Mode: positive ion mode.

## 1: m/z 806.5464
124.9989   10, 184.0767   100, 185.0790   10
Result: Ion formula probably C45H77NO9P+. Confidence 0.64. It comes off at 8.6 min.
Peak assignments: m/z 124.9989 C2H6O4P+ | m/z 184.0767 C12H10NO+

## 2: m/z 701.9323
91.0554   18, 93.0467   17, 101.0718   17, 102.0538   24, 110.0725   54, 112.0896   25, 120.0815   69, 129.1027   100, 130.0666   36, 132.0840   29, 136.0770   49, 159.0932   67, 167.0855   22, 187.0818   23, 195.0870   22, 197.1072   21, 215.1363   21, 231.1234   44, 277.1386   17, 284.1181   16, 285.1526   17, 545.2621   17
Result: Fragments with one fitting formula: 102.0538 C4H8NO2+, 101.0718 C4H9N2O+. No formula scored well. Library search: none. It comes off at 4.2 min.

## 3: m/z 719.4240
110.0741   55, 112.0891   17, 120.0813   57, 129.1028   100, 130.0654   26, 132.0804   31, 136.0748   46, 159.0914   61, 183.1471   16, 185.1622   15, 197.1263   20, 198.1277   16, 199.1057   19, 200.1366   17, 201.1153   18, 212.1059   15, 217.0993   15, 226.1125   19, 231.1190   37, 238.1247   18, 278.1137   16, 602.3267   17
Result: No formula scored well. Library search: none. It comes off at 4.2 min.

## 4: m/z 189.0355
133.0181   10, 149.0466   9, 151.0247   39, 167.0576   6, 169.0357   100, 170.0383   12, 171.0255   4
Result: Ion formula probably C5H10NaO6+. This ion alone may not settle the call. Some main peaks are unassigned, so the spectrum may be mixed. It comes off at 2.6 min.

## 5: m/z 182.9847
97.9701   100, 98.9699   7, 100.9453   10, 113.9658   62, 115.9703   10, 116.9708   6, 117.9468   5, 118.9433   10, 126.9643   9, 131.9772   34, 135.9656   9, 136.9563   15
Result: Likely inorganic or metal-containing ion. Confidence 0.80. It comes off at 10.8 min.

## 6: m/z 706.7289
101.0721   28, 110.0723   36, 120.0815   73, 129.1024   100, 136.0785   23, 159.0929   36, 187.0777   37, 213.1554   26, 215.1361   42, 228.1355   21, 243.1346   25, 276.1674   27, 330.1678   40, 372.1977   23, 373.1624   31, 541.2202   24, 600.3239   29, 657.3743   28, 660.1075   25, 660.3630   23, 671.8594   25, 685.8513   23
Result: Fragments with one fitting formula: 120.0815 C8H10N+, 101.0721 C4H9N2O+. No formula scored well. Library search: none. It comes off at 3.9 min.

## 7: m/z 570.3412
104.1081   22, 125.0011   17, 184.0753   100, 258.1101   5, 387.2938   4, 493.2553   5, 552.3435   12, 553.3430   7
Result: Fragments with one fitting formula: 104.1081 C5H14NO+. Candidate ion formulas, none certain: C26H53NO10P+, score 0.08. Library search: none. It comes off at 5.6 min.

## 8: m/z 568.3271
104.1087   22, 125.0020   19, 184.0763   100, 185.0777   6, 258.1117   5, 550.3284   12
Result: A weak lead: PC 18:1;O2, C26H50NO10P, [M+H]+. This scan alone may not settle the call. Confidence 0.82. It comes off at 5.3 min.
Peak assignments: m/z 104.1087 C5H14NO+ | m/z 184.0763 C12H10NO+

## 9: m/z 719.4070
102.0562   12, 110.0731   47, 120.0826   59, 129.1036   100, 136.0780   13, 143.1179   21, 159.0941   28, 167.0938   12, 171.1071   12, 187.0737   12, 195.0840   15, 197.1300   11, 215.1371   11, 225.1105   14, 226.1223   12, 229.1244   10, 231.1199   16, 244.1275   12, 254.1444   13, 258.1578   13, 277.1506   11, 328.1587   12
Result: Fragments with one fitting formula: 102.0562 C4H8NO2+. No formula scored well. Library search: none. It comes off at 3.9 min.

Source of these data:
Source: Mus musculus
Instrument: micrOTOF-Q II
Preparation in this study: Heart tissue extracted into aqueous and organic phases; analysed by LC-MS on a micrOTOF-Q II.
Run details: treatment: infected with Trypanosoma cruzi; extract: aqueous; strain: C3H/HeJ; material: heart tissue
Dataset: Determinants of Chagas disease progression
Keywords: Chagas disease, Trypanosoma cruzi, heart, cardiac, GNPS, mouse
Accession: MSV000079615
